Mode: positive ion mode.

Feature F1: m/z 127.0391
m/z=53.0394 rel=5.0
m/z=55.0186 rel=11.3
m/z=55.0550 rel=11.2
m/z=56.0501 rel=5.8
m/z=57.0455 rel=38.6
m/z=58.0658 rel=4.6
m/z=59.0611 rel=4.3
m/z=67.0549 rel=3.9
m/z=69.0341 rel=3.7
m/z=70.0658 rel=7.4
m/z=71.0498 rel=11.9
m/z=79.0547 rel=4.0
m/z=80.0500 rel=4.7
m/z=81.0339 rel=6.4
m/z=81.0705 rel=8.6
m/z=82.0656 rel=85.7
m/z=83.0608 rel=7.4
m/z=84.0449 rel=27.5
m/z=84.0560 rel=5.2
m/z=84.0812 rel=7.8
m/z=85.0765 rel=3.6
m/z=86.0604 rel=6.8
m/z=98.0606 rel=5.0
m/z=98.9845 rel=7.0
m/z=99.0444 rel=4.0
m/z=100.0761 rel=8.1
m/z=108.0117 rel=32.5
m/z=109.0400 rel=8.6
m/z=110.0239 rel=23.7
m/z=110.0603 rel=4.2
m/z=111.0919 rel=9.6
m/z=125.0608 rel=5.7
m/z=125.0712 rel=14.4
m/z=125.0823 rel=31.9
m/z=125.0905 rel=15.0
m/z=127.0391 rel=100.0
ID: The ion is C6H7O3+. This scan alone may not settle the call. Eluted at 189 s.

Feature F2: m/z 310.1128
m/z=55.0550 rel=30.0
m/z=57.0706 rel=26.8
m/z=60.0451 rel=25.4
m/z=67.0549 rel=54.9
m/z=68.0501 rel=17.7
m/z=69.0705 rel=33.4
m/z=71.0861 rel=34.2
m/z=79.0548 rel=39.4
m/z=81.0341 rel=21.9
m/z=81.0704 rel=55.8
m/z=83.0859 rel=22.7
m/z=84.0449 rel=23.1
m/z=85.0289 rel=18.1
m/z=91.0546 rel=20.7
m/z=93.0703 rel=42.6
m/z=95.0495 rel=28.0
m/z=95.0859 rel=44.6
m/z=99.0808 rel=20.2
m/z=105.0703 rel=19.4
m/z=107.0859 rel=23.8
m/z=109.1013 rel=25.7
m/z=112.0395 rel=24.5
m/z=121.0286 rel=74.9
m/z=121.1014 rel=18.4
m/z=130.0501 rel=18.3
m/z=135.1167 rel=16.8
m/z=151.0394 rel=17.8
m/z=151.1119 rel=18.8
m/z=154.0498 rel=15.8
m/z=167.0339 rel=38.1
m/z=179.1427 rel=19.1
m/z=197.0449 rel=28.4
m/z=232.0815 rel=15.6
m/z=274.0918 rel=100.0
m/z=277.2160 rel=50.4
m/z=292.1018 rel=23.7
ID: [M+H]+ of C11H19NO9; best candidate, uncertain: N-acetylneuraminate, CC(=O)NC1C(O)CC(O)(C(=O)O)OC1C(O)C(O)CO. Eluted at 190 s.
Ranked candidates for C11H19NO9 [M+H]+: N-acetylneuraminate, CC(=O)NC1C(O)CC(O)(C(=O)O)OC1C(O)C(O)CO, p=0.51; Aceneuramic acid, CC(=O)NC(C(O)CC(=O)C(=O)O)C(O)C(O)C(O)CO, p=0.11; CC(=O)NC(C(O)C(O)CO)C1OC(O)(C(=O)O)CC1O, p=0.09; CC(=O)NC1C(C(=O)O)OC(C(O)C(O)CO)C(O)C1O, p=0.04; CC(=O)NC1C(O)CC(O)(C(=O)O)OC(C(O)CO)C1O, p=0.03; something else, p=0.22
Peak formulas, by exact mass: m/z 274.0918 C11H16NO7+ (2 H2O lost); m/z 232.0815 C9H14NO6+ (C2H6O3 lost); m/z 197.0449 C9H9O5+; m/z 167.0339 C8H7O4+; m/z 154.0498 C7H8NO3+; m/z 151.1119 C10H15O+; m/z 151.0394 C8H7O3+; m/z 135.1167 C10H15+; m/z 130.0501 C5H8NO3+; m/z 121.1014 C9H13+; m/z 121.0286 C7H5O2+; m/z 112.0395 C5H6NO2+; m/z 109.1013 C8H13+; m/z 107.0859 C8H11+; m/z 105.0703 C8H9+; m/z 99.0808 C6H11O+; m/z 95.0859 C7H11+; m/z 95.0495 C6H7O+; m/z 93.0703 C7H9+; m/z 91.0546 C7H7+; m/z 85.0289 C4H5O2+; m/z 84.0449 C4H6NO+; m/z 83.0859 C6H11+; m/z 81.0704 C6H9+; m/z 81.0341 C5H5O+; m/z 79.0548 C6H7+; m/z 71.0861 C5H11+; m/z 69.0705 C5H9+; m/z 68.0501 C4H6N+; m/z 67.0549 C5H7+; m/z 60.0451 C2H6NO+; m/z 57.0706 C4H9+; m/z 55.0550 C4H7+

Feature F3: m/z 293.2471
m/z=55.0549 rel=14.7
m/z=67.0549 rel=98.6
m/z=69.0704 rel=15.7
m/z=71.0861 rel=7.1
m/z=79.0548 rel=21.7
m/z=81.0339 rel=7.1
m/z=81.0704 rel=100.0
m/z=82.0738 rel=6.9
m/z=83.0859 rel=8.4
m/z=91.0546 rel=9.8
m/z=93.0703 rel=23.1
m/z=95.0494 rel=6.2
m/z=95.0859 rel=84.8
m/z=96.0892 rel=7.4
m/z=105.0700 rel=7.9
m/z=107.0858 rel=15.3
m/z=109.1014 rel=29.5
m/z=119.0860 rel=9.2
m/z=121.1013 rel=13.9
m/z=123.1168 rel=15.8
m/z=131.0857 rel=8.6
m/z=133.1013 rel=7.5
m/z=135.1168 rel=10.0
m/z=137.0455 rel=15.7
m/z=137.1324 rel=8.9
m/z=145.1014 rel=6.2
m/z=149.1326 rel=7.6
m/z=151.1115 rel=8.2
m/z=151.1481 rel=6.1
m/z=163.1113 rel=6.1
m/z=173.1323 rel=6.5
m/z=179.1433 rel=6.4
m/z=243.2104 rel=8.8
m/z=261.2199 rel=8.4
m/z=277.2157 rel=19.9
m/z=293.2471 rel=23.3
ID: Tentatively the lipid FA 18:3 methyl ester (C19H32O2, [M+H]+). Eluted at 183 s.
Peak formulas, by exact mass: m/z 293.2471 C19H33O2+ (precursor); m/z 277.2157 C18H29O2+ (CH4 lost); m/z 243.2104 C18H27+ (CH6O2 lost); m/z 179.1433 C12H19O+; m/z 163.1113 C11H15O+; m/z 151.1481 C11H19+; m/z 151.1115 C10H15O+; m/z 149.1326 C11H17+; m/z 145.1014 C11H13+; m/z 137.1324 C10H17+; m/z 135.1168 C10H15+; m/z 133.1013 C10H13+; m/z 131.0857 C10H11+; m/z 123.1168 C9H15+; m/z 121.1013 C9H13+; m/z 119.0860 C9H11+; m/z 109.1014 C8H13+; m/z 107.0858 C8H11+; m/z 105.0700 C8H9+; m/z 95.0859 C7H11+; m/z 95.0494 C6H7O+; m/z 93.0703 C7H9+; m/z 91.0546 C7H7+; m/z 83.0859 C6H11+; m/z 81.0704 C6H9+; m/z 81.0339 C5H5O+; m/z 79.0548 C6H7+; m/z 71.0861 C5H11+; m/z 69.0704 C5H9+; m/z 67.0549 C5H7+; m/z 55.0549 C4H7+

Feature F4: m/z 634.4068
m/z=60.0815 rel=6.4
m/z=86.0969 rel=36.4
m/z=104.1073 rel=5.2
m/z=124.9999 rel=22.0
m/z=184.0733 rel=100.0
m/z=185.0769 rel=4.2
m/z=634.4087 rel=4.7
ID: Tentatively the lipid PC 24:2;O (C32H60NO9P, [M+H]+). Eluted at 184 s.
Peak formulas, by exact mass: m/z 634.4087 C32H61NO9P+ (precursor); m/z 184.0733 C5H15NO4P+; m/z 124.9999 C2H6O4P+; m/z 104.1073 C5H14NO+; m/z 86.0969 C5H12N+; m/z 60.0815 C3H10N+

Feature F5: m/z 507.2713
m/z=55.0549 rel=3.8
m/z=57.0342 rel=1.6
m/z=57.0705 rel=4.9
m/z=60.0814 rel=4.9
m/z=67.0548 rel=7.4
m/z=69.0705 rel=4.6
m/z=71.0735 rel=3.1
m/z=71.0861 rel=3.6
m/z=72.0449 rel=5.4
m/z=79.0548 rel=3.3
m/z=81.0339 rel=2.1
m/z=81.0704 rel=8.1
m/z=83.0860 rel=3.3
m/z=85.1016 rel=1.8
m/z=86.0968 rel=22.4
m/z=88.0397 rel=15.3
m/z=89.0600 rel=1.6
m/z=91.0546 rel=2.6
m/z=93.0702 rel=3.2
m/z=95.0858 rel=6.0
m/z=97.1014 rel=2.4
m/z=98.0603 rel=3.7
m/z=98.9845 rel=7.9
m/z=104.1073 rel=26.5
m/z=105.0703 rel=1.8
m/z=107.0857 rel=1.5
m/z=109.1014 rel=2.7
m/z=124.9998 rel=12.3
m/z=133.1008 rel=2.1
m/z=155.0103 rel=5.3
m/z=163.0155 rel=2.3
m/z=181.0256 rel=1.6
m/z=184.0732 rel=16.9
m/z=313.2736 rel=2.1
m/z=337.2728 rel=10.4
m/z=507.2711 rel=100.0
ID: Fragments with one fitting formula: 133.1008 C10H13+, 109.1014 C8H13+, 107.0857 C8H11+, 105.0703 C8H9+, 104.1073 C5H14NO+, 98.0603 C5H8NO+, 97.1014 C7H13+, 95.0858 C7H11+, 93.0702 C7H9+, 91.0546 C7H7+, 89.0600 C4H9O2+, 88.0397 C3H6NO2+, 86.0968 C5H12N+, 85.1016 C6H13+, 83.0860 C6H11+, 81.0704 C6H9+, 81.0339 C5H5O+, 79.0548 C6H7+, 72.0449 C3H6NO+, 71.0861 C5H11+, 69.0705 C5H9+, 67.0548 C5H7+, 60.0814 C3H10N+, 57.0705 C4H9+, 57.0342 C3H5O+, 55.0549 C4H7+. Often a marker: 104.1073 (choline); isomers are possible. No confident formula. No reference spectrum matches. Eluted at 185 s.

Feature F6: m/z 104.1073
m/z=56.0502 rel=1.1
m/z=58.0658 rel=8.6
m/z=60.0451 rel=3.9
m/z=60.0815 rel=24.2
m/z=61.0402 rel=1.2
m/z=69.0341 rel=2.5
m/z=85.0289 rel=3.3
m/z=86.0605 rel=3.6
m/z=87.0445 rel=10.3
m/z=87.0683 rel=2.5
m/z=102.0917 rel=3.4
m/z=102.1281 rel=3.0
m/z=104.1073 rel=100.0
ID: Tentative composition C5H14NO+. Possibly formed in the source. Eluted at 191 s.
Peak formulas, by exact mass: m/z 104.1073 C5H14NO+ (precursor); m/z 60.0815 C3H10N+ (C2H4O lost); m/z 60.0451 C2H6NO+ (C3H8 lost); m/z 58.0658 C3H8N+ (C2H6O lost); m/z 56.0502 C3H6N+ (C2H8O lost)

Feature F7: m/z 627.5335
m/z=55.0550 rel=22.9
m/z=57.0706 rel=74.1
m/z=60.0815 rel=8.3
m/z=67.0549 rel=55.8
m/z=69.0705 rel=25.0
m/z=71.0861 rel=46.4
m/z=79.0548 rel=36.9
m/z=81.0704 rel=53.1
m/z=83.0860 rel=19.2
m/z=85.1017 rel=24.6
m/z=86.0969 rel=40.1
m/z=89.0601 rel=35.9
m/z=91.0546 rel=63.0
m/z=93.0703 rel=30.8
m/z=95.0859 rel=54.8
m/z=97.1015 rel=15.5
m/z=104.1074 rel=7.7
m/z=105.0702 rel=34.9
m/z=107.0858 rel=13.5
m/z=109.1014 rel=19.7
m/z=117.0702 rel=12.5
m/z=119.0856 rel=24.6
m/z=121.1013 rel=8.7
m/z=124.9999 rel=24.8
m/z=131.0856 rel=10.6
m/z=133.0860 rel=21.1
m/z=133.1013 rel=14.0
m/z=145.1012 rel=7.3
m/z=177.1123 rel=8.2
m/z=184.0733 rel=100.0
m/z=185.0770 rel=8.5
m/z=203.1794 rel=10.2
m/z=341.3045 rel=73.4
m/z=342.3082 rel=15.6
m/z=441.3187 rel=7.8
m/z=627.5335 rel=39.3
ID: Fragments with one fitting formula: 145.1012 C11H13+, 133.1013 C10H13+, 131.0856 C10H11+, 121.1013 C9H13+, 119.0856 C9H11+, 117.0702 C9H9+, 109.1014 C8H13+, 107.0858 C8H11+, 105.0702 C8H9+, 104.1074 C5H14NO+, 97.1015 C7H13+, 95.0859 C7H11+, 93.0703 C7H9+, 91.0546 C7H7+, 89.0601 C4H9O2+, 86.0969 C5H12N+, 85.1017 C6H13+, 83.0860 C6H11+, 81.0704 C6H9+, 79.0548 C6H7+, 71.0861 C5H11+, 69.0705 C5H9+, 67.0549 C5H7+, 60.0815 C3H10N+, 57.0706 C4H9+, 55.0550 C4H7+. Often a marker: 91.0546 (benzyl or tropylium), 89.0601 (polyethylene glycol unit); isomers are possible. No confident formula. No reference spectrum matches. Eluted at 187 s.

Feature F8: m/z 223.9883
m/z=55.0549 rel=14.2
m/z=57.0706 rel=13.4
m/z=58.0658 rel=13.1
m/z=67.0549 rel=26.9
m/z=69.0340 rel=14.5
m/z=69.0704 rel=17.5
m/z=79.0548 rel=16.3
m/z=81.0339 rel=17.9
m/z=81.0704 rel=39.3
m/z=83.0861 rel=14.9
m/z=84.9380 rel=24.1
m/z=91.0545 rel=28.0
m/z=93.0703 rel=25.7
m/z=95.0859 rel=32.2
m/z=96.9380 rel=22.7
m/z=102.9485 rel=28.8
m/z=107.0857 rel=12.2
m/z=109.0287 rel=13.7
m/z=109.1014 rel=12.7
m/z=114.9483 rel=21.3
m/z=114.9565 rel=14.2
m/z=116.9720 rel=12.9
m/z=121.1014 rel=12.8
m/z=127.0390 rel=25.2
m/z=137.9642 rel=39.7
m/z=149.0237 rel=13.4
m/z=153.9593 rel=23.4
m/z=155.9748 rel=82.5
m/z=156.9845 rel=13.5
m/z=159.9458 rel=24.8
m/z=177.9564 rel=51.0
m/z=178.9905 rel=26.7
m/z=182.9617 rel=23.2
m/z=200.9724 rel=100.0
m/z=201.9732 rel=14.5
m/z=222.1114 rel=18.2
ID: Likely inorganic or metal-containing ion. This scan alone may not settle the call. Eluted at 192 s.

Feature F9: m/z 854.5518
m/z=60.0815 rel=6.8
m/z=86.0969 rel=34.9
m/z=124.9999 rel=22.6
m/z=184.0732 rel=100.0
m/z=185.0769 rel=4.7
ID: Tentatively the lipid PC 38:6;O3 (C46H80NO11P, [M+H]+). Eluted at 183 s.
Peak formulas, by exact mass: m/z 184.0732 C5H15NO4P+; m/z 124.9999 C2H6O4P+; m/z 86.0969 C5H12N+; m/z 60.0815 C3H10N+

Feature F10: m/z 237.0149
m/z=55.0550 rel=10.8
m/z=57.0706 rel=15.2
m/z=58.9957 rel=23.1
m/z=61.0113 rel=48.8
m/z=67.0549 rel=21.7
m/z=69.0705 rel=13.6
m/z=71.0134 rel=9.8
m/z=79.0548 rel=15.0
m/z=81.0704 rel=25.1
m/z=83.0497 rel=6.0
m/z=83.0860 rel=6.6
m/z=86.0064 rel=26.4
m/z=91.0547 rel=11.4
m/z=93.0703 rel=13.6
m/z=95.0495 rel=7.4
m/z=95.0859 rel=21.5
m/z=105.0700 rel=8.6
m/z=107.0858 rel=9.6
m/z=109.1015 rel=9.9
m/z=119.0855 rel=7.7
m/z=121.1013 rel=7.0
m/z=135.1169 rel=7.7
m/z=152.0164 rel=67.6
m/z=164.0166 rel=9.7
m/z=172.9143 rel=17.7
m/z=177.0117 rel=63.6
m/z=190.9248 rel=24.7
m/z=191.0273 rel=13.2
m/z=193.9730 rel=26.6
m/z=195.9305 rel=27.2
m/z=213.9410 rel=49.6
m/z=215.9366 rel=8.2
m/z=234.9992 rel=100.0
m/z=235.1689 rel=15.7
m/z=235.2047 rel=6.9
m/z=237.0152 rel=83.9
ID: Likely formula C10H8N2OS2 ([M+H]+, ion C10H9N2OS2+). Eluted at 191 s.

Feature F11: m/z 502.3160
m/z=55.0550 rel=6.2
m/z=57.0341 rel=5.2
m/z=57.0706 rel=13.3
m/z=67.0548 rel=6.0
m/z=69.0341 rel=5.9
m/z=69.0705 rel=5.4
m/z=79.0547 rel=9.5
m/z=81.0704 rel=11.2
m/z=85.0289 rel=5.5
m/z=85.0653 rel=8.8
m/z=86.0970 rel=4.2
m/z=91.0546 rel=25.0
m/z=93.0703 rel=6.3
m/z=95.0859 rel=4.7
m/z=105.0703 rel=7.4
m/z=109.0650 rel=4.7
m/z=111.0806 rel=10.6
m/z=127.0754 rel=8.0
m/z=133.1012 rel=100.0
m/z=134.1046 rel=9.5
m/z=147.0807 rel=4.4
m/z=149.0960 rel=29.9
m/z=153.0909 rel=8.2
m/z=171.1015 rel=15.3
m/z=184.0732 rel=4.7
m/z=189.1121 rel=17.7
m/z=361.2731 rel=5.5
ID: Likely CCCc1ccc(C2OC(C(O)CO)C3OC(c4ccc(CCC)cc4)OC(CCC)C3O2)cc1 (C29H40O6, [M+NH4]+). Class: Benzene and substituted derivatives. Eluted at 185 s.
Ranked candidates for C29H40O6 [M+NH4]+: CCCc1ccc(C2OC(C(O)CO)C3OC(c4ccc(CCC)cc4)OC(CCC)C3O2)cc1, p=0.80; something else, p=0.20
Peak formulas, by exact mass: m/z 361.2731 C23H37O3+; m/z 189.1121 C9H17O4+; m/z 171.1015 C9H15O3+; m/z 153.0909 C9H13O2+; m/z 149.0960 C10H13O+; m/z 147.0807 C10H11O+; m/z 133.1012 C10H13+; m/z 127.0754 C7H11O2+; m/z 111.0806 C7H11O+; m/z 109.0650 C7H9O+; m/z 105.0703 C8H9+; m/z 95.0859 C7H11+; m/z 93.0703 C7H9+; m/z 91.0546 C7H7+ benzyl/tropylium; m/z 85.0653 C5H9O+; m/z 85.0289 C4H5O2+; m/z 81.0704 C6H9+; m/z 79.0547 C6H7+; m/z 69.0705 C5H9+; m/z 69.0341 C4H5O+; m/z 67.0548 C5H7+; m/z 57.0706 C4H9+; m/z 57.0341 C3H5O+; m/z 55.0550 C4H7+

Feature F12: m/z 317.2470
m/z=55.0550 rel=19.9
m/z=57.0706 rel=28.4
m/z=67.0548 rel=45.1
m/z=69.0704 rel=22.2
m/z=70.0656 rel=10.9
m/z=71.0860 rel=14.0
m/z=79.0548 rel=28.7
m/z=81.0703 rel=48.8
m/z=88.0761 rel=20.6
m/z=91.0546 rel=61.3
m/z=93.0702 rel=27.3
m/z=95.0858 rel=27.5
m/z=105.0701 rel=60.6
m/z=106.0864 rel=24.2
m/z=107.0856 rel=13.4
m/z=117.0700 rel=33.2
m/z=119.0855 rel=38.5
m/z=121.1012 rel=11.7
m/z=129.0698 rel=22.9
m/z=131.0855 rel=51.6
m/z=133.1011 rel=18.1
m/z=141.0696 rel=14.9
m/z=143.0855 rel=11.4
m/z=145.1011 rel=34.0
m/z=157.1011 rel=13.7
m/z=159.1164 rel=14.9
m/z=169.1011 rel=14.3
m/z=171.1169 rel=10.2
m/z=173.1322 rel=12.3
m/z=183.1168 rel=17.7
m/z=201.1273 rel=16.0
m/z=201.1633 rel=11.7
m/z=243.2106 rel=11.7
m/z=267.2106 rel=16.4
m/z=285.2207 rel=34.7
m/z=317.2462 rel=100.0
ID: Fragments with one fitting formula: 173.1322 C13H17+, 171.1169 C13H15+, 157.1011 C12H13+, 145.1011 C11H13+, 143.0855 C11H11+, 133.1011 C10H13+, 131.0855 C10H11+, 129.0698 C10H9+, 121.1012 C9H13+, 119.0855 C9H11+, 117.0700 C9H9+, 107.0856 C8H11+, 106.0864 C4H12NO2+, 105.0701 C8H9+, 95.0858 C7H11+, 93.0702 C7H9+, 91.0546 C7H7+, 88.0761 C4H10NO+, 81.0703 C6H9+, 79.0548 C6H7+, 71.0860 C5H11+, 70.0656 C4H8N+, 69.0704 C5H9+, 67.0548 C5H7+, 57.0706 C4H9+, 55.0550 C4H7+. Often a marker: 91.0546 (benzyl or tropylium), 70.0656 (proline immonium); isomers are possible. No confident formula. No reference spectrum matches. Eluted at 184 s.

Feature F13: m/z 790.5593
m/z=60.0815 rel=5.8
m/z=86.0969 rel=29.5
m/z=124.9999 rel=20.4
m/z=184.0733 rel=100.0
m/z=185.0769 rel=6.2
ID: Tentatively the lipid PC 34:2;O2 (C42H80NO10P, [M+H]+). Eluted at 189 s.
Peak formulas, by exact mass: m/z 184.0733 C5H15NO4P+; m/z 124.9999 C2H6O4P+; m/z 86.0969 C5H12N+; m/z 60.0815 C3H10N+

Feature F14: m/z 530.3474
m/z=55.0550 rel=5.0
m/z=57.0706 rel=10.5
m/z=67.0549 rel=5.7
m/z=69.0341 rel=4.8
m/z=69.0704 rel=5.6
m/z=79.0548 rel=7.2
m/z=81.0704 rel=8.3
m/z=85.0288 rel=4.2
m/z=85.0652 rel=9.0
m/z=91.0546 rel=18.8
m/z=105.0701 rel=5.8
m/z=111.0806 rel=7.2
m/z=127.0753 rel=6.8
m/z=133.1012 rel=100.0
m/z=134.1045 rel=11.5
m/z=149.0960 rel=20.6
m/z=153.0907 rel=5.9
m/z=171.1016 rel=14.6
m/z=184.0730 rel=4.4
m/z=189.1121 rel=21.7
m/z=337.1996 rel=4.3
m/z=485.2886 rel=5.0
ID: Likely formula C31H44O6 ([M+NH4]+, ion C31H48NO6+). Class: Benzene and substituted derivatives. Eluted at 185 s.
Peak formulas, by exact mass: m/z 189.1121 C9H17O4+; m/z 171.1016 C9H15O3+; m/z 153.0907 C9H13O2+; m/z 149.0960 C10H13O+; m/z 133.1012 C10H13+; m/z 127.0753 C7H11O2+; m/z 111.0806 C7H11O+; m/z 105.0701 C8H9+; m/z 91.0546 C7H7+; m/z 85.0652 C5H9O+; m/z 85.0288 C4H5O2+; m/z 81.0704 C6H9+; m/z 79.0548 C6H7+; m/z 69.0704 C5H9+; m/z 69.0341 C4H5O+; m/z 67.0549 C5H7+; m/z 57.0706 C4H9+; m/z 55.0550 C4H7+

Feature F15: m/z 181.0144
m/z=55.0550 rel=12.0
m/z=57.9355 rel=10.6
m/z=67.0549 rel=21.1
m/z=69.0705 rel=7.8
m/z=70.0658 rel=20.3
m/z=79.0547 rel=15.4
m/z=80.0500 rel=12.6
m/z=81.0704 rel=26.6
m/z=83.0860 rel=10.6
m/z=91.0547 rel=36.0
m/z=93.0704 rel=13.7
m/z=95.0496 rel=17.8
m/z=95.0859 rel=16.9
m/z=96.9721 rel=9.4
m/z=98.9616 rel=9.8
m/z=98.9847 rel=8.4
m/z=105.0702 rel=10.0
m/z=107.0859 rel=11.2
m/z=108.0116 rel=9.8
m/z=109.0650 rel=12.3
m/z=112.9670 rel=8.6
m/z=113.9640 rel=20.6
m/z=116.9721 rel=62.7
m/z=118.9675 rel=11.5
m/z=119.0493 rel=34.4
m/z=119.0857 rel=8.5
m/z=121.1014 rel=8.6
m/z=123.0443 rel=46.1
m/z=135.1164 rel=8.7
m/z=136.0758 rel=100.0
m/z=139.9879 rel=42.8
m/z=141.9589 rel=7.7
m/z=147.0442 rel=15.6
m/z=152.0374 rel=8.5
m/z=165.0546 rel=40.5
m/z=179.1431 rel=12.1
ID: Likely inorganic or metal-containing ion. This scan alone may not settle the call. Eluted at 190 s.

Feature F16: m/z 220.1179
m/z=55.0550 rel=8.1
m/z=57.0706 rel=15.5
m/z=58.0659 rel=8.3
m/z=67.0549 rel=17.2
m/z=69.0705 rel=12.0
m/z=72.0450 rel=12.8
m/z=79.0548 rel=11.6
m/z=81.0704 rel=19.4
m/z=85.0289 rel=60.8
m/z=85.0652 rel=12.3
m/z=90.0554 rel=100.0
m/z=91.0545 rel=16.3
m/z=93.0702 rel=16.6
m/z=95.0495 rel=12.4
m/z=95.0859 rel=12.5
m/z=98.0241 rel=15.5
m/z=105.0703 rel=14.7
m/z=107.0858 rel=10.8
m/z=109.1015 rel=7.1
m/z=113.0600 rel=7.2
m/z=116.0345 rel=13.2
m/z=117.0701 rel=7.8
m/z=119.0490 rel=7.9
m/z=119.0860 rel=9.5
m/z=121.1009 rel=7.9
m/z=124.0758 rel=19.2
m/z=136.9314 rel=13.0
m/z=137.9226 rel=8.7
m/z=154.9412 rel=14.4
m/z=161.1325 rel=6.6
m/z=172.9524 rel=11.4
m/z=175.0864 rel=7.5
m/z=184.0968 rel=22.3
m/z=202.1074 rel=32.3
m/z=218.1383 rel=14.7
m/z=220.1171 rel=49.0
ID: Likely pantothenic acid, CC(C)(CO)C(O)C(=O)NCCC(=O)O (C9H17NO5, [M+H]+). Eluted at 191 s.
Ranked candidates for C9H17NO5 [M+H]+: pantothenic acid, CC(C)(CO)C(O)C(=O)NCCC(=O)O, p=0.80; CC(C)(CO)C(O)C(=O)OCCC(N)=O, p=0.05; something else, p=0.15
Peak formulas, by exact mass: m/z 220.1171 C9H18NO5+ (precursor); m/z 202.1074 C9H16NO4+ (H2O lost); m/z 184.0968 C9H14NO3+ (2 H2O lost); m/z 124.0758 C7H10NO+ (C2H8O4 lost); m/z 119.0490 C8H7O+; m/z 116.0345 C4H6NO3+ from *C(=O)NCCC(=O)O; m/z 113.0600 C6H9O2+; m/z 109.1015 C8H13+; m/z 107.0858 C8H11+; m/z 105.0703 C8H9+; m/z 98.0241 C4H4NO2+; m/z 95.0859 C7H11+; m/z 95.0495 C6H7O+; m/z 93.0702 C7H9+; m/z 91.0545 C7H7+; m/z 90.0554 C3H8NO2+; m/z 85.0652 C5H9O+; m/z 85.0289 C4H5O2+; m/z 81.0704 C6H9+; m/z 79.0548 C6H7+; m/z 72.0450 C3H6NO+; m/z 69.0705 C5H9+; m/z 67.0549 C5H7+; m/z 58.0659 C3H8N+; m/z 57.0706 C4H9+; m/z 55.0550 C4H7+

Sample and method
Sample origin: Mus musculus
Instrument: Q Exactive
Preparation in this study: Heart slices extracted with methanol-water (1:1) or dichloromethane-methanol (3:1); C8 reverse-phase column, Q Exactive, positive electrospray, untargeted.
Run details: treatment: vehicle; method: C8 column, positive mode, Q Exactive; extract: methanol-water (1:1); latitude and longitude as deposited: 35.19 N, 97.44 W; material: heart slices
Study: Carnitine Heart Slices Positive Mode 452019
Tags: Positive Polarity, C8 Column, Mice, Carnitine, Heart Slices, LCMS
